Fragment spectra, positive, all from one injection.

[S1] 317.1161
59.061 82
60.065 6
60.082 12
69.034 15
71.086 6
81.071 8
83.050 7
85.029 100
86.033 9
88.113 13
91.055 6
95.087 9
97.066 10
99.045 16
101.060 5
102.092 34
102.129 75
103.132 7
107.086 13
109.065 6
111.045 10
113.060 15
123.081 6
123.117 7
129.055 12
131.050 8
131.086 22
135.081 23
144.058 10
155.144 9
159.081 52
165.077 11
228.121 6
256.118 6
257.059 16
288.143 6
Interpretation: By mass alone: 131.086 C10H11+, 123.117 C9H15+, 107.086 C8H11+, 102.129 C6H16N+, 95.087 C7H11+, 91.055 C7H7+, 88.113 C5H14N+, 85.029 C4H5O2+, 81.071 C6H9+, 71.086 C5H11+, 60.082 C3H10N+, 59.061 C2H7N2+. No formula scored well. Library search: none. Observed at 1.9 min.

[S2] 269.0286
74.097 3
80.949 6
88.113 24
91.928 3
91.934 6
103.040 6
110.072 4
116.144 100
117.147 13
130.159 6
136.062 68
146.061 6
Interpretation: By mass alone: 103.040 C4H7O3+. No formula scored well. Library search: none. Observed at 1.7 min.

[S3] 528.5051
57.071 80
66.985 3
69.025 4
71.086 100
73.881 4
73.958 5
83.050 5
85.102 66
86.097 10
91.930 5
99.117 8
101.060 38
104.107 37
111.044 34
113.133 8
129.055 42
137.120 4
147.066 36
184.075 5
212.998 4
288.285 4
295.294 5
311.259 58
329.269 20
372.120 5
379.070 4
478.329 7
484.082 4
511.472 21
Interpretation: By mass alone: 113.133 C8H17+, 104.107 C5H14NO+, 99.117 C7H15+, 86.097 C5H12N+, 85.102 C6H13+, 71.086 C5H11+, 57.071 C4H9+. No formula scored well. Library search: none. Observed at 3.9 min.

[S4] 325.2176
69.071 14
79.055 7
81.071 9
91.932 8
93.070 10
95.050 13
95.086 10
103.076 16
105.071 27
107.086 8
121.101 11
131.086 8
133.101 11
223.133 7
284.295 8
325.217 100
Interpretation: Tentative composition C22H29O2+. This scan alone may not settle the call. (p = 0.75). Observed at 2.7 min.
Annotated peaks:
69.071 = C5H9+
79.055 = C6H7+
81.071 = C6H9+
93.070 = C7H9+
95.050 = C6H7O+
95.086 = C7H11+
103.076 = C5H11O2+
105.071 = C8H9+
107.086 = C8H11+
121.101 = C9H13+
131.086 = C10H11+
133.101 = C10H13+
325.217 = C22H29O2+ (precursor)

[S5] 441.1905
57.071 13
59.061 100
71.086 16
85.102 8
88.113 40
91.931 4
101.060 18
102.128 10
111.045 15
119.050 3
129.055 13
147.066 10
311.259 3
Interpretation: By mass alone: 102.128 C6H16N+, 88.113 C5H14N+, 85.102 C6H13+, 71.086 C5H11+, 59.061 C2H7N2+, 57.071 C4H9+. No formula scored well. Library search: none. Observed at 1.9 min.

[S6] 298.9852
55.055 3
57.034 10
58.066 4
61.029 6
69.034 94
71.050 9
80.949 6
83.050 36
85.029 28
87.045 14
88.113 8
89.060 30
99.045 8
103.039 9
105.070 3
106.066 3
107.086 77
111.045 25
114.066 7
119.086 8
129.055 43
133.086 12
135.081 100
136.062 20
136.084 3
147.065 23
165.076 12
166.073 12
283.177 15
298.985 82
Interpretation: By mass alone: 89.060 C4H9O2+, 88.113 C5H14N+, 87.045 C4H7O2+, 85.029 C4H5O2+, 61.029 C2H5O2+, 57.034 C3H5O+. No formula scored well. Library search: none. Observed at 1.7 min.

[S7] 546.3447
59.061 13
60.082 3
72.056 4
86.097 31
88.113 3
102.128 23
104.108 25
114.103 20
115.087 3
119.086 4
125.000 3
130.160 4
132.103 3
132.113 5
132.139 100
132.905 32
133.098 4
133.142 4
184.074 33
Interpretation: By mass alone: 132.139 C7H18NO+, 104.108 C5H14NO+, 102.128 C6H16N+, 86.097 C5H12N+, 59.061 C2H7N2+. No formula scored well. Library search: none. Observed at 2.1 min.

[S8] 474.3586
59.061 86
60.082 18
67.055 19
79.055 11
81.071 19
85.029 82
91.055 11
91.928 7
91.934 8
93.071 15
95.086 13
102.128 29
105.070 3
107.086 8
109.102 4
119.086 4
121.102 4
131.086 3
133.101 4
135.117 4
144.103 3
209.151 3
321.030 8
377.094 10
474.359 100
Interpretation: Ion formula C29H48NO4+; adduct and structure open. Likely class: Fatty Acyls. (p = 0.98). Observed at 3.3 min.
Annotated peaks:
60.082 = C3H10N+
67.055 = C5H7+
79.055 = C6H7+
81.071 = C6H9+
85.029 = C4H5O2+
91.055 = C7H7+
93.071 = C7H9+
95.086 = C7H11+
102.128 = C6H16N+
107.086 = C8H11+
109.102 = C8H13+
119.086 = C9H11+
121.102 = C9H13+
133.101 = C10H13+
135.117 = C10H15+
474.359 = C29H48NO4+ (precursor)

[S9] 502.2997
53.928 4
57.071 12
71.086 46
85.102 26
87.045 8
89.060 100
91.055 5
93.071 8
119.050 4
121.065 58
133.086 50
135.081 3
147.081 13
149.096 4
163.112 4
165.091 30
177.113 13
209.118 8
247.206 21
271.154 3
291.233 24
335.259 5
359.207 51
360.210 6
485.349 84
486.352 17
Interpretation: By mass alone: 93.071 C7H9+, 89.060 C4H9O2+, 87.045 C4H7O2+, 85.102 C6H13+, 71.086 C5H11+, 57.071 C4H9+. No formula scored well. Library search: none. Observed at 3.4 min.

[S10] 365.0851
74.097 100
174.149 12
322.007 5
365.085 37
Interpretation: Tentative composition C12H22KO10+. Another ion of the same compound would help confirm this. Some main peaks are unassigned, so the spectrum may be mixed. Observed at 1.6 min.

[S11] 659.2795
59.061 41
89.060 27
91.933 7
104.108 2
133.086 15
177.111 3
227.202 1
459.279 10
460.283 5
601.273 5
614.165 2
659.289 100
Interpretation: By mass alone: 89.060 C4H9O2+, 59.061 C2H7N2+. No formula scored well. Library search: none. Observed at 4.1 min.

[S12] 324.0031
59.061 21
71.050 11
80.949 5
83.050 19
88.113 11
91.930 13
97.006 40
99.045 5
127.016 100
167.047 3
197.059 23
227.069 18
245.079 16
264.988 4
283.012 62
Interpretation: By mass alone: 88.113 C5H14N+, 59.061 C2H7N2+. No formula scored well. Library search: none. Observed at 1.8 min.

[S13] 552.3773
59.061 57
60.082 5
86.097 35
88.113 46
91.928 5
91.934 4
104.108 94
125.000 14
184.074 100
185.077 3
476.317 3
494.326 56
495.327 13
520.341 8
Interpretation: By mass alone: 104.108 C5H14NO+, 88.113 C5H14N+, 86.097 C5H12N+, 59.061 C2H7N2+. No formula scored well. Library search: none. Observed at 3.2 min.

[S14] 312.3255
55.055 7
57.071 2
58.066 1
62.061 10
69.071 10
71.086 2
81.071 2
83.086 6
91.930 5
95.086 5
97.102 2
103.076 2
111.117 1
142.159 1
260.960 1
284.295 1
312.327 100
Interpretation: Ion C20H42NO+, likely [M+H]+ of C20H41NO; structure open. (p = 0.83). Observed at 4.2 min.
Structure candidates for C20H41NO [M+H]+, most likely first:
2-[[(Z)-octadec-9-enyl]amino]ethanol, CCCCCCCCC=CCCCCCCCCNCCO (46%)
not listed (54%)
Annotated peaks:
55.055 = C4H7+
57.071 = C4H9+
58.066 = C3H8N+
62.061 = C2H8NO+
69.071 = C5H9+
71.086 = C5H11+
81.071 = C6H9+
83.086 = C6H11+
95.086 = C7H11+
97.102 = C7H13+
111.117 = C8H15+
142.159 = C9H20N+
284.295 = C18H38NO+ loss of C2H4
312.327 = C20H42NO+ (precursor)

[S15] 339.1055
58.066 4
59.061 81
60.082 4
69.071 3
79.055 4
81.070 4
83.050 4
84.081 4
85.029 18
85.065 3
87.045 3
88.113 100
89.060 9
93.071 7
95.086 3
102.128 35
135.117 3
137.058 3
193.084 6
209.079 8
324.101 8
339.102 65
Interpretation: By mass alone: 102.128 C6H16N+, 93.071 C7H9+, 89.060 C4H9O2+, 88.113 C5H14N+, 85.029 C4H5O2+, 59.061 C2H7N2+. Tentative formulas, best first: C11H19N2O10+ (score 0.11, explains 96%). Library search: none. Observed at 1.9 min.

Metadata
Organism: Homo sapiens
MS platform: Q-Exactive
Preparation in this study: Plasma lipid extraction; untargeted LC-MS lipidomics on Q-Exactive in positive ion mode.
Method: positive mode LC-MS, Q-Exactive
Clinical group: normal control
Material: plasma
Project: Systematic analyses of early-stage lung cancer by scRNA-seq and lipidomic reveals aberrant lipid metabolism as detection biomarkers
